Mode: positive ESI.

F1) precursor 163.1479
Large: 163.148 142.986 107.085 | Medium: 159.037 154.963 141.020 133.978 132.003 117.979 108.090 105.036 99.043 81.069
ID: Best ion formula, uncertain: C12H19+. RT 46 s.

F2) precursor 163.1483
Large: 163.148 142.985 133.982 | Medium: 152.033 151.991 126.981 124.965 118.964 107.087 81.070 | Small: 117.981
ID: Best ion formula, uncertain: C12H19+. The call may need more than this one scan. RT 47 s.

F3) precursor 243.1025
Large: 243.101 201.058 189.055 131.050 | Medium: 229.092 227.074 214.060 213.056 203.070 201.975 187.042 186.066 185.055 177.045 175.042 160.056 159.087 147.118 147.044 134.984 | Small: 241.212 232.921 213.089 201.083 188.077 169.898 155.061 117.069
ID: Composition C15H15O3+; not identified further. RT 58 s.

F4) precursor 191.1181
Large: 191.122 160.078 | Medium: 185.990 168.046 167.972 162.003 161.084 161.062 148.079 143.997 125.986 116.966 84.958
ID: Composition C11H15N2O+; not identified further. This scan alone may not settle the call. Much of the strong signal is not assigned to this ion. RT 49 s.

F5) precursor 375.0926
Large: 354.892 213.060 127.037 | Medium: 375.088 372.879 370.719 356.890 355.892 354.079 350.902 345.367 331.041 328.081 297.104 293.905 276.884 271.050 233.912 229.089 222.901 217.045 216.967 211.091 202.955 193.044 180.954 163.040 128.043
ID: Best ion formula, uncertain: C15H19O11+. This scan alone may not settle the call. Much of the strong signal is not assigned to this ion. RT 50 s.

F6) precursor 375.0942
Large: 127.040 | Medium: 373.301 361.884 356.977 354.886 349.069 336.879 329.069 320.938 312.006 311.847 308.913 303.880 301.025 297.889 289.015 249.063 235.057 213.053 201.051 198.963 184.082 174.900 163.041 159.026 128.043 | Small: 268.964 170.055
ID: Best ion formula, uncertain: C15H19O11+. This scan alone may not settle the call. RT 47 s.
Peaks: 213.053 C13H9O3+; 127.040 C6H7O3+

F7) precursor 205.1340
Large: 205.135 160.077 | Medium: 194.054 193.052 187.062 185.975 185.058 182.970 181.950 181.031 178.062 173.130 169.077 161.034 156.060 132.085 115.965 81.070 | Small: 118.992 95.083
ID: Ion C12H17N2O+, likely [M+H]+ of C12H16N2O; structure open. This scan alone may not settle the call. RT 53 s.
Candidates for C12H16N2O [M+H]+, with the chance of each: Bufotenine, CN(C)CCc1c[nH]c2ccc(O)cc12 (26%); Psilocin, CN(C)CCc1c[nH]c2cccc(O)c12 (8%); not listed (66%)
Peaks: 205.135 C12H17N2O+ (precursor); 160.077 C10H10NO+ loss of C2H7N; 81.070 C6H9+

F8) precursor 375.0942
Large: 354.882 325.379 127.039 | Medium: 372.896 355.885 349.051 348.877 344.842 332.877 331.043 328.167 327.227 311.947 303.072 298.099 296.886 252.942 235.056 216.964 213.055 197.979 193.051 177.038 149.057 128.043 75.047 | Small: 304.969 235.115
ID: Best ion formula, uncertain: C15H19O11+. This scan alone may not settle the call. RT 49 s.
Peaks: 303.072 C12H15O9+ loss of C3H4O2; 213.055 C13H9O3+; 193.051 C10H9O4+; 177.038 C6H9O6+; 127.039 C6H7O3+

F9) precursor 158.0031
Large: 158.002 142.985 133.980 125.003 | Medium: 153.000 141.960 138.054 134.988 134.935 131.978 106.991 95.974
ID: Reads as inorganic or metal-containing ion. RT 46 s.

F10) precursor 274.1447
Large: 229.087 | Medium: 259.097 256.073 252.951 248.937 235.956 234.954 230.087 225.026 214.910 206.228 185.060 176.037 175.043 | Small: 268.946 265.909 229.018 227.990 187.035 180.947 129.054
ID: Best ion formula, uncertain: C16H20NO3+. This scan alone may not settle the call. RT 57 s.
Peaks: 229.087 C14H13O3+ loss of C2H7N; 185.060 C12H9O2+ loss of C4H11NO; 129.054 C6H9O3+

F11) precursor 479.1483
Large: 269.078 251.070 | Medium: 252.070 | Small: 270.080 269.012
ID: Best ion formula, uncertain: C28H24NaO6+. This scan alone may not settle the call. RT 58 s.
Peaks: 251.070 C16H11O3+

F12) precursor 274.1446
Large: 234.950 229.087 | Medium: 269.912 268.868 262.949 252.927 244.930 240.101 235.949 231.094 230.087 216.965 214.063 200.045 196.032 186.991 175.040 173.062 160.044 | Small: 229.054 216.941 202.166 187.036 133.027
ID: Best ion formula, uncertain: C16H20NO3+. This scan alone may not settle the call. RT 55 s.
Peaks: 240.101 C15H14NO2+ loss of CH6O; 229.087 C14H13O3+ loss of C2H7N; 175.040 C10H7O3+ loss of C6H13N

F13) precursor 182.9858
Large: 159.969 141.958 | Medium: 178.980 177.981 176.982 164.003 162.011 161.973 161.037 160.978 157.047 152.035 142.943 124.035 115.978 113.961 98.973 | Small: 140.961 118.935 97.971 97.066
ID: Reads as inorganic or metal-containing ion. RT 60 s.

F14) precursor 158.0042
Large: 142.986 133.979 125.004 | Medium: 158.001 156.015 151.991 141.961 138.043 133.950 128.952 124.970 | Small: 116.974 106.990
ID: Reads as inorganic or metal-containing ion. RT 48 s.

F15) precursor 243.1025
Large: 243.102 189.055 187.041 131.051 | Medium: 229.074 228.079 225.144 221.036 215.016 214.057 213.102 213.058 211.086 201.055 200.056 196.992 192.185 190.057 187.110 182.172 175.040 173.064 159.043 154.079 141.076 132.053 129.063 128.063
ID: Composition C15H15O3+; not identified further. RT 55 s.

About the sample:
Species: Citrus sinensis
Acquired on: maXis 4G
Preparation in this study: Ethanol extraction of leaf, budwood and root tissue; LC-MS/MS on a Bruker maXis 4G qTOF; ethanol blanks run on plates.
Study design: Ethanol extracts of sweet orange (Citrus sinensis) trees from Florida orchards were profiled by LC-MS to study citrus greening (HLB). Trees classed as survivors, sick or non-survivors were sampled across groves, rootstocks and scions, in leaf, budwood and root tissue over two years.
Strain: Parson Brown scion
Health: Sick
Genotype: rootstock Sour Orange
Material: Budwood
Extract: ethanol
Setting: orchard grove
Disease rating: 4
Title: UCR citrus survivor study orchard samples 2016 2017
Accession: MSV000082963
